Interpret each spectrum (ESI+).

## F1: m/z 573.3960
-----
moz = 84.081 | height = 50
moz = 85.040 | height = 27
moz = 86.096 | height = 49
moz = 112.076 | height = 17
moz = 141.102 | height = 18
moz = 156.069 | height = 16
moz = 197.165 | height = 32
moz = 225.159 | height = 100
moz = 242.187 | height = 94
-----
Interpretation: Tentative formulas, best first: C27H53N6O7+ 0.41. Small ions: 141.102 C7H13N2O+, 112.076 C6H10NO+, 86.096 C5H12N+, 85.040 C3H5N2O+, 84.081 C5H10N+. Commonly read as 86.096 (leucine or isoleucine immonium), 84.081 (lysine or pipecolate immonium), though other structures fit. RT 4.5 min. Collision energy 50.

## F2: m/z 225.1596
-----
moz = 67.054 | height = 18 | id = C5H7+ loss of C7H14N2O2
moz = 69.070 | height = 40 | id = C5H9+ loss of C7H12N2O2
moz = 70.065 | height = 7 | id = C4H8N+ loss of C8H13NO2
moz = 73.039 | height = 13 | id = C2H5N2O+ loss of C10H16O
moz = 84.044 | height = 9 | id = C4H6NO+ loss of C8H15NO
moz = 84.081 | height = 89 | id = C5H10N+ loss of C7H11NO2
moz = 85.039 | height = 77 | id = C3H5N2O+ loss of C9H16O
moz = 85.065 | height = 6 | id = C5H9O+ loss of C7H12N2O
moz = 86.096 | height = 100 | id = C5H12N+ loss of C7H9NO2
moz = 95.049 | height = 8 | id = C6H7O+ loss of C6H14N2O
moz = 96.081 | height = 24 | id = C6H10N+ loss of C6H11NO2
moz = 111.055 | height = 6 | id = C5H7N2O+ loss of C7H14O
moz = 112.075 | height = 55 | id = C6H10NO+ loss of C6H11NO
moz = 113.034 | height = 22 | id = C4H5N2O2+ loss of C8H16
moz = 113.107 | height = 47 | id = C6H13N2+ loss of C6H8O2
moz = 124.075 | height = 6 | id = C7H10NO+ loss of C5H11NO
moz = 141.102 | height = 79 | id = C7H13N2O+ loss of C5H8O
moz = 152.143 | height = 31 | id = C10H18N+ loss of C2H3NO2
moz = 170.105 | height = 6
moz = 180.139 | height = 6 | id = C11H18NO+ loss of CH3NO
moz = 197.164 | height = 43 | id = C11H21N2O+ loss of CO
moz = 225.160 | height = 74 | id = C12H21N2O2+ precursor
-----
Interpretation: Best ion formula, uncertain: C12H21N2O2+. Possibly formed in the source. RT 4.5 min. Collision energy 50.

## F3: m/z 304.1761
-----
moz = 58.065 | height = 32 | id = C3H8N+
moz = 60.055 | height = 2
moz = 70.065 | height = 10 | id = C4H8N+
moz = 91.054 | height = 100 | id = C7H7+
moz = 98.060 | height = 34 | id = C5H8NO+
moz = 115.086 | height = 2
moz = 119.073 | height = 2
moz = 120.081 | height = 22 | id = C8H10N+ loss of C7H12N4O2
moz = 130.065 | height = 5 | id = C9H8N+ loss of C6H14N4O2
moz = 158.060 | height = 2
moz = 172.112 | height = 7 | id = C12H14N+ loss of C3H8N4O2
moz = 175.087 | height = 7 | id = C10H11N2O+ loss of C5H11N3O
moz = 200.107 | height = 15 | id = C13H14NO+ loss of C2H8N4O
moz = 212.237 | height = 18
moz = 216.152 | height = 2
moz = 217.133 | height = 35 | id = C13H17N2O+ loss of C2H5N3O
moz = 244.145 | height = 3
moz = 245.128 | height = 74 | id = C14H17N2O2+ loss of CH5N3
moz = 245.160 | height = 3
moz = 259.147 | height = 2
moz = 287.152 | height = 8
moz = 304.176 | height = 24 | id = C15H22N5O2+ precursor
-----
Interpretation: [M+H]+ of C15H21N5O2; probably N=C(N)NCCCC1NC(=O)C(Cc2ccccc2)NC1=O or a near isomer. Class: Carboxylic acids and derivatives. RT 4.5 min. Collision energy 50.
Possible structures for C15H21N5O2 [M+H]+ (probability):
N=C(N)NCCCC1NC(=O)C(Cc2ccccc2)NC1=O (77%)
something else (23%)

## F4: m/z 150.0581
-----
moz = 56.049 | height = 100 | id = C3H6N+ loss of C2H6O2S
moz = 61.011 | height = 56 | id = C2H5S+ loss of C3H7NO2
moz = 93.070 | height = 8
moz = 94.074 | height = 11
moz = 102.014 | height = 9
moz = 104.053 | height = 26 | id = C4H10NS+ loss of CH2O2
moz = 108.052 | height = 10
moz = 133.031 | height = 18 | id = C5H9O2S+ loss of NH3
-----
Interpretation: Likely Methionine, CSCCC(N)C(=O)O (C5H11NO2S, [M+H]+). Class: Carboxylic acids and derivatives. RT 4.5 min. Collision energy 50.
Possible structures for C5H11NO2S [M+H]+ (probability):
Methionine, CSCCC(N)C(=O)O (88%)
something else (12%)

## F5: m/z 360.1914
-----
moz = 70.065 | height = 100 | id = C4H8N+
moz = 72.081 | height = 2
moz = 84.045 | height = 2
moz = 86.096 | height = 6 | id = C5H12N+
moz = 91.054 | height = 1
moz = 98.060 | height = 3
moz = 116.070 | height = 7 | id = C5H10NO2+
moz = 120.080 | height = 11 | id = C8H10N+
moz = 126.056 | height = 1
moz = 215.139 | height = 1
moz = 217.133 | height = 10 | id = C13H17N2O+ loss of C6H9NO3
moz = 263.138 | height = 8 | id = C14H19N2O3+ loss of C5H7NO
-----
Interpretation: [M+H]+ of C19H25N3O4; probably Pro-Pro-Phe, O=C(O)C(Cc1ccccc1)NC(=O)C1CCCN1C(=O)C1CCCN1 or a near isomer. Class: Polypeptides. RT 4.5 min. Collision energy 50.
Possible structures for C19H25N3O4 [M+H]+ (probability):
Pro-Pro-Phe, O=C(O)C(Cc1ccccc1)NC(=O)C1CCCN1C(=O)C1CCCN1 (73%)
something else (27%)

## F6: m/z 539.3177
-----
moz = 70.065 | height = 100 | id = C4H8N+
moz = 72.081 | height = 5 | id = C4H10N+
moz = 86.096 | height = 7 | id = C5H12N+
moz = 96.081 | height = 3
moz = 120.081 | height = 2
moz = 127.086 | height = 33 | id = C6H11N2O+
moz = 155.082 | height = 23 | id = C7H11N2O2+
moz = 169.134 | height = 6
moz = 181.096 | height = 2
moz = 183.149 | height = 9 | id = C10H19N2O+
moz = 197.127 | height = 1
moz = 211.143 | height = 2
moz = 215.140 | height = 8 | id = C10H19N2O3+
moz = 254.151 | height = 3
moz = 272.160 | height = 4 | id = C12H22N3O4+
moz = 329.180 | height = 2
-----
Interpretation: Tentatively CCC(C)C(NC(=O)C1CCCN1C(=O)CN)C(=O)NCC(=O)N1CCCC1C(=O)NC(C(=O)O)C(C)C or a related isomer (C25H42N6O7, [M+H]+). Class: Polypeptides. RT 4.5 min. Collision energy 50.
Possible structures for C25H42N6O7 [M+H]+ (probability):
CCC(C)C(NC(=O)C1CCCN1C(=O)CN)C(=O)NCC(=O)N1CCCC1C(=O)NC(C(=O)O)C(C)C (23%)
CC(C)CC(NC(=O)C1CCCN1C(=O)CN)C(=O)NCC(=O)N1CCCC1C(=O)NC(C(=O)O)C(C)C (in silico) (5%)
something else (72%)

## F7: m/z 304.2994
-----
moz = 58.065 | height = 30 | id = C3H8N+
moz = 60.056 | height = 3
moz = 70.065 | height = 11 | id = C4H8N+
moz = 71.049 | height = 2
moz = 84.081 | height = 2
moz = 91.054 | height = 100 | id = C7H7+
moz = 98.060 | height = 37
moz = 99.068 | height = 2
moz = 112.087 | height = 3
moz = 120.081 | height = 24 | id = C8H10N+ loss of C13H28
moz = 130.066 | height = 4
moz = 170.096 | height = 3
moz = 172.112 | height = 8
moz = 175.086 | height = 7
moz = 200.107 | height = 14
moz = 212.237 | height = 14 | id = C14H30N+ loss of C7H8
moz = 217.133 | height = 32
moz = 244.146 | height = 3
moz = 245.128 | height = 69
moz = 245.160 | height = 3
moz = 287.151 | height = 5
moz = 304.299 | height = 17 | id = C21H38N+ precursor
-----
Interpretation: [M]+ of C21H38N; probably Benzododecinium, CCCCCCCCCCCC[N+](C)(C)Cc1ccccc1 or a near isomer. A better scan would help confirm this. The spectrum may be mixed. RT 4.5 min. Collision energy 50.
Possible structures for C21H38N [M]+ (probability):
Benzododecinium, CCCCCCCCCCCC[N+](C)(C)Cc1ccccc1 (35%)
something else (65%)

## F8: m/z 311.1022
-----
moz = 70.065 | height = 3 | id = C4H8N+
moz = 110.060 | height = 2 | id = C6H8NO+
moz = 117.057 | height = 2 | id = C8H7N+•
moz = 130.065 | height = 7 | id = C9H8N+ loss of C8H7NO4
moz = 146.060 | height = 4 | id = C9H8NO+ loss of C8H7NO3
moz = 174.055 | height = 2 | id = C10H8NO2+ loss of C7H7NO2
moz = 197.083 | height = 2 | id = C13H11NO+•
moz = 211.086 | height = 8 | id = C13H11N2O+ loss of C4H4O3
moz = 219.090 | height = 2 | id = C15H11N2+ loss of C2H4O4
moz = 221.083 | height = 2 | id = C15H11NO+•
moz = 221.108 | height = 3 | id = C15H13N2+ loss of C2H2O4
moz = 222.091 | height = 5 | id = C15H12NO+ loss of C2H3NO3
moz = 237.102 | height = 5 | id = C15H13N2O+ loss of C2H2O3
moz = 238.109 | height = 3 | id = C15H14N2O+•
moz = 239.118 | height = 6 | id = C15H15N2O+ loss of C2O3
moz = 241.100 | height = 2
moz = 249.102 | height = 5 | id = C16H13N2O+ loss of CH2O3
moz = 265.096 | height = 12 | id = C16H13N2O2+ loss of CH2O2
moz = 267.113 | height = 3 | id = C16H15N2O2+ loss of CO2
moz = 293.093 | height = 5 | id = C17H13N2O3+ loss of H2O
moz = 311.102 | height = 100 | id = C17H15N2O4+ precursor
-----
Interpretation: C17H15N2O4+; most likely C17H14N2O4 as [M+H]+. No structure assigned. RT 4.5 min. Collision energy 50.

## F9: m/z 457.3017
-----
moz = 54.047 | height = 15
moz = 60.027 | height = 13
moz = 70.065 | height = 100 | id = C4H8N+
moz = 72.081 | height = 22 | id = C4H10N+
moz = 89.902 | height = 13
moz = 95.914 | height = 12
moz = 129.082 | height = 12
moz = 185.091 | height = 24 | id = C8H13N2O3+
moz = 187.009 | height = 13 | id = C4H3N4O5+
moz = 435.018 | height = 13
-----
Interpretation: Best ion formula, uncertain: C22H41N4O6+. RT 4.6 min. Collision energy 50.

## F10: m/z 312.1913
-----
moz = 59.019 | height = 4
moz = 70.065 | height = 100 | id = C4H8N+
moz = 72.081 | height = 7 | id = C4H10N+
moz = 86.096 | height = 4 | id = C5H12N+
moz = 107.854 | height = 3
moz = 116.071 | height = 13 | id = C5H10NO2+ loss of C10H16N2O2
moz = 158.852 | height = 4
moz = 169.134 | height = 24 | id = C9H17N2O+ loss of C6H9NO3
moz = 212.089 | height = 4
-----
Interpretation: Tentatively Pro-Val-Pro, CC(C)C(NC(=O)C1CCCN1)C(=O)N1CCCC1C(=O)O or a related isomer (C15H25N3O4, [M+H]+). Class: Carboxylic acids and derivatives. RT 4.6 min. Collision energy 50.
Possible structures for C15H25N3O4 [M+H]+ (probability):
Pro-Val-Pro, CC(C)C(NC(=O)C1CCCN1)C(=O)N1CCCC1C(=O)O (64%)
Val-pro-pro, CC(C)C(N)C(=O)N1CCCC1C(=O)N1CCCC1C(=O)O (6%)
something else (30%)

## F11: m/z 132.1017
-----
moz = 43.054 | height = 4
moz = 44.049 | height = 13 | id = C2H6N+ loss of C4H8O2
moz = 69.070 | height = 1
moz = 81.972 | height = 1
moz = 86.096 | height = 100 | id = C5H12N+ loss of CH2O2
moz = 116.147 | height = 2
moz = 132.102 | height = 4 | id = C6H14NO2+ precursor
-----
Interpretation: [M+H]+ of C6H13NO2; probably Leucine, CC(C)CC(N)C(=O)O or a near isomer. Class: Carboxylic acids and derivatives. RT 4.6 min. Collision energy 50.
Possible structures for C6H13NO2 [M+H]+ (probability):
Leucine, CC(C)CC(N)C(=O)O (82%)
something else (18%)

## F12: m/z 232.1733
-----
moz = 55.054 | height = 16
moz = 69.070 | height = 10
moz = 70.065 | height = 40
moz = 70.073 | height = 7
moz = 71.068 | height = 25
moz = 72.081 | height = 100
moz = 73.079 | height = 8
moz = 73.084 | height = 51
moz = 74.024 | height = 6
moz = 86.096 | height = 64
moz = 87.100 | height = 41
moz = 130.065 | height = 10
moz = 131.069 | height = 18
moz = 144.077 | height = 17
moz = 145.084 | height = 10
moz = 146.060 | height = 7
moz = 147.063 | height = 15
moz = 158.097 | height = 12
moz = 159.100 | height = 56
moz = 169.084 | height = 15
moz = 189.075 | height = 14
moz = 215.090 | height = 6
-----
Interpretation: Ion formula C11H23N2O3+; adduct and structure open. What was isolated is the M+1 isotope of that ion. RT 4.6 min. Collision energy 50.

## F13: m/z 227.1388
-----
moz = 68.049 | height = 21 | id = C4H6N+ loss of C7H13NO3
moz = 70.065 | height = 84 | id = C4H8N+ loss of C7H11NO3
moz = 71.068 | height = 17
moz = 72.081 | height = 13 | id = C4H10N+ loss of C7H9NO3
moz = 84.044 | height = 12 | id = C4H6NO+ loss of C7H13NO2
moz = 84.081 | height = 27 | id = C5H10N+ loss of C6H9NO3
moz = 85.084 | height = 15
moz = 86.096 | height = 34 | id = C5H12N+ loss of C6H7NO3
moz = 96.045 | height = 9 | id = C5H6NO+ loss of C6H13NO2
moz = 125.071 | height = 31 | id = C6H9N2O+ loss of C5H10O2
moz = 126.074 | height = 37
moz = 135.092 | height = 11 | id = C8H11N2+ loss of C3H8O3
moz = 136.099 | height = 10
moz = 149.109 | height = 9
moz = 153.138 | height = 18 | id = C9H17N2+ loss of C2H2O3
moz = 181.134 | height = 27 | id = C10H17N2O+ loss of CH2O2
moz = 209.128 | height = 9 | id = C11H17N2O2+ loss of H2O
moz = 210.132 | height = 100
moz = 227.136 | height = 39 | id = C11H19N2O3+ precursor
-----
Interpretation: C11H19N2O3+; most likely C11H18N2O3 as [M+H]+. No structure assigned. Class: Carboxylic acids and derivatives. RT 4.6 min. Collision energy 50.
Possible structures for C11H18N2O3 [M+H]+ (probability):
cyclo(2-Hydroxy-Pro-Leu), CC(C)CC1NC(=O)C2(O)CCCN2C1=O (12%)
CCC(C)C1(O)NC(=O)C2CCCN2C1=O (5%)
CC(C)CC1NC(=O)C2C(O)CCN2C1=O (5%)
CCC(C)C1NC(=O)C2CCC(O)N2C1=O (4%)
something else (74%)

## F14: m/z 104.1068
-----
moz = 45.033 | height = 11 | id = C2H5O+ loss of C3H9N
moz = 53.921 | height = 1
moz = 56.049 | height = 30 | id = C3H6N+ loss of C2H8O
moz = 58.065 | height = 4 | id = C3H8N+ dimethyliminium
moz = 60.081 | height = 26 | id = C3H10N+ protonated trimethylamine
moz = 61.011 | height = 28
moz = 78.042 | height = 4
moz = 82.083 | height = 1
moz = 87.044 | height = 2
moz = 96.052 | height = 3
moz = 104.107 | height = 100 | id = C5H14NO+ precursor
-----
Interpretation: Likely Choline, C[N+](C)(C)CCO (C5H14NO, [M]+). The spectrum may be mixed. RT 4.6 min. Collision energy 50.
Possible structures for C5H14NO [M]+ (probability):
Choline, C[N+](C)(C)CCO (86%)
something else (14%)

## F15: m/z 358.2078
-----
moz = 56.050 | height = 21 | id = C3H6N+
moz = 70.065 | height = 100 | id = C4H8N+
moz = 74.064 | height = 15
moz = 84.045 | height = 29 | id = C4H6NO+
moz = 84.081 | height = 19 | id = C5H10N+
moz = 86.096 | height = 79 | id = C5H12N+
moz = 112.112 | height = 40 | id = C7H14N+
moz = 131.072 | height = 14 | id = C9H9N+•
moz = 134.045 | height = 18 | id = C4H8NO4+
moz = 142.087 | height = 19 | id = C7H12NO2+
moz = 175.119 | height = 24 | id = C6H15N4O2+ loss of C9H13NO3
moz = 197.129 | height = 26 | id = C10H17N2O2+ loss of C5H11N3O3
-----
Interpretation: C15H28N5O5+; most likely C15H27N5O5 as [M+H]+. No structure assigned. RT 4.6 min. Collision energy 50.

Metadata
Species: Escherichia coli
MS platform: Thermo Orbitrap Exploris 240
This injection: material: culture supernatant; dose: 4x MIC; strain: clinical isolate; time: 4 h
Data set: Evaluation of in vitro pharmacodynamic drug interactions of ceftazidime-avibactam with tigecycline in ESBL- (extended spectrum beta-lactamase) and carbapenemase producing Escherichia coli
